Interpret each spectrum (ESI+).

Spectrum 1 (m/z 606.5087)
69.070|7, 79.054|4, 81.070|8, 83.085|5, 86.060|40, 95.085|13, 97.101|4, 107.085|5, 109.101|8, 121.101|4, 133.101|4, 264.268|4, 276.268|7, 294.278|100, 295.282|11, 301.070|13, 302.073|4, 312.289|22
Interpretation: Formula candidates: C37H68NO5+ (score 0.73, explains 86%). Assuming C37H68NO5+: fragment formulas: 312.289 C19H38NO2+, 294.278 C19H36NO+, 276.268 C19H34N+, 264.268 C18H34N+, 109.101 C8H13+, 107.085 C8H11+, 97.101 C7H13+, 95.085 C7H11+, 83.085 C6H11+, 81.070 C6H9+, 69.070 C5H9+. Retention 6.2 min.

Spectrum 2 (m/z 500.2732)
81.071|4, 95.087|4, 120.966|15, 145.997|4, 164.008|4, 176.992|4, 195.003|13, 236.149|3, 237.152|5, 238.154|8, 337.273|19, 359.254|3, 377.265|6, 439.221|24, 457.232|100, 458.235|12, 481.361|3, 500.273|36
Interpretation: Tentatively the lipid LPE 18:2 (C23H44NO7P, [M+Na]+). Retention 6.2 min.
Peak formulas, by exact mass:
- 500.273: C23H44NNaO7P+ (precursor)
- 457.232: C21H39NaO7P+ (loss of C2H5N)
- 439.221: C21H37NaO6P+ (loss of C2H7NO)
- 377.265: C21H38NaO4+
- 337.273: C21H37O3+
- 195.003: C3H9NaO6P+
- 176.992: C3H7NaO5P+
- 164.008: C2H8NNaO4P+

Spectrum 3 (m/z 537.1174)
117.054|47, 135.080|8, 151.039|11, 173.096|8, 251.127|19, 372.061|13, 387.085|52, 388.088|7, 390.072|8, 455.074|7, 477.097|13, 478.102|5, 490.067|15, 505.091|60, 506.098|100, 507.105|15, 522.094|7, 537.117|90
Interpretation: Precursor loses CH4O to 505.091, C2H4O2 to 477.097. Formula candidates: C31H21O9+ (score 0.61, explains 97%). Assuming C31H21O9+: peaks explained: 507.105 C30H19O8+, 505.091 C30H17O8+, 477.097 C29H17O7+, 455.074 C26H15O8+, 387.085 C23H15O6+, 151.039 C8H7O3+. Retention 6.3 min.

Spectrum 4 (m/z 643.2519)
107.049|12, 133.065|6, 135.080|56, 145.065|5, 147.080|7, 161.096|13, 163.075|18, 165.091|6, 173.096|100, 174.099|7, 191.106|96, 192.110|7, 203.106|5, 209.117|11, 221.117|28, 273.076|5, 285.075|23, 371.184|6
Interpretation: Formula candidates: C37H39O10+ (score 0.68, explains 93%). If right, neutral C37H38O10, [M+H]+. Assuming C37H39O10+: assigned ions: 371.184 C22H27O5+, 285.075 C16H13O5+, 273.076 C15H13O5+, 221.117 C13H17O3+, 209.117 C12H17O3+, 203.106 C13H15O2+, 191.106 C12H15O2+, 173.096 C12H13O+, 165.091 C10H13O2+, 163.075 C10H11O2+, 161.096 C11H13O+, 147.080 C10H11O+, 145.065 C10H9O+, 135.080 C9H11O+, 133.065 C9H9O+, 107.049 C7H7O+. Retention 6.3 min.

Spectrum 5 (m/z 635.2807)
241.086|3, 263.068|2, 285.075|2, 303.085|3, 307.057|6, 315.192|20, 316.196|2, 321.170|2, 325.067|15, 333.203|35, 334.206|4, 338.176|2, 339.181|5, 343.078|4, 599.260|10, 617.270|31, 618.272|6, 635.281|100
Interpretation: C34H44NaO10+; most likely C34H44O10 as [M+Na]+. No structure assigned. Retention 6.4 min.
Peak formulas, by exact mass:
- 635.281: C34H44NaO10+ (precursor)
- 617.270: C34H42NaO9+ (loss of H2O)
- 343.078: C16H16NaO7+
- 333.203: C18H30NaO4+
- 325.067: C16H14NaO6+
- 315.192: C18H28NaO3+
- 307.057: C16H12NaO5+
- 303.085: C16H15O6+
- 285.075: C16H13O5+
- 263.068: C15H12NaO3+
- 241.086: C15H13O3+

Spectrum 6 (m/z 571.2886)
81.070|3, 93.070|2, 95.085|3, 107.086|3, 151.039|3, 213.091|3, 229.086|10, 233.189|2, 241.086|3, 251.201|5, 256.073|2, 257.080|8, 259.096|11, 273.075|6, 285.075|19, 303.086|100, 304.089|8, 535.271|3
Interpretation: Best ion formula, uncertain: C32H43O9+. Retention 6.4 min.
Peak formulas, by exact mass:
- 303.086: C16H15O6+
- 285.075: C16H13O5+
- 273.075: C15H13O5+
- 259.096: C15H15O4+
- 257.080: C15H13O4+
- 251.201: C16H27O2+
- 229.086: C14H13O3+

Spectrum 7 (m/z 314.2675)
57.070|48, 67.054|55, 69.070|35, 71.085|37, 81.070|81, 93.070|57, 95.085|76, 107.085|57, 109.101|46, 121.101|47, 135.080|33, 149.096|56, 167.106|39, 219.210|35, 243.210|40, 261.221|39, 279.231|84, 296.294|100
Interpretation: Best ion formula, uncertain: C18H36NO3+. Retention 6.5 min.
Peak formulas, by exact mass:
- 279.231: C18H31O2+ (loss of H2O + NH3)
- 261.221: C18H29O+ (loss of 2 H2O + NH3)
- 243.210: C18H27+ (loss of H9NO3)
- 219.210: C16H27+ (loss of C2H9NO3)
- 167.106: C10H15O2+
- 149.096: C10H13O+
- 135.080: C9H11O+
- 109.101: C8H13+
- 107.085: C8H11+
- 95.085: C7H11+
- 93.070: C7H9+
- 81.070: C6H9+
- 71.085: C5H11+
- 69.070: C5H9+
- 67.054: C5H7+
- 57.070: C4H9+

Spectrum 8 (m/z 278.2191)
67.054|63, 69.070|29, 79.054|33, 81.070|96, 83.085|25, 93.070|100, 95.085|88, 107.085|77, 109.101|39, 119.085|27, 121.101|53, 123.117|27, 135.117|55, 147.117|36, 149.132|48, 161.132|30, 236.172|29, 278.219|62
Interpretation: Ion formula C18H29O2+; adduct and structure open. What was isolated is the M+1 isotope of that ion. Retention 6.6 min.

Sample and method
Source: Alternaria
Mass spectrometer: Q Exactive
Material: fungal culture extract
Time: 3 weeks
Method: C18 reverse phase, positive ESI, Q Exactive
Extract: ethyl acetate
Dataset: Chemical and Genetic Fungal Diversity
MassIVE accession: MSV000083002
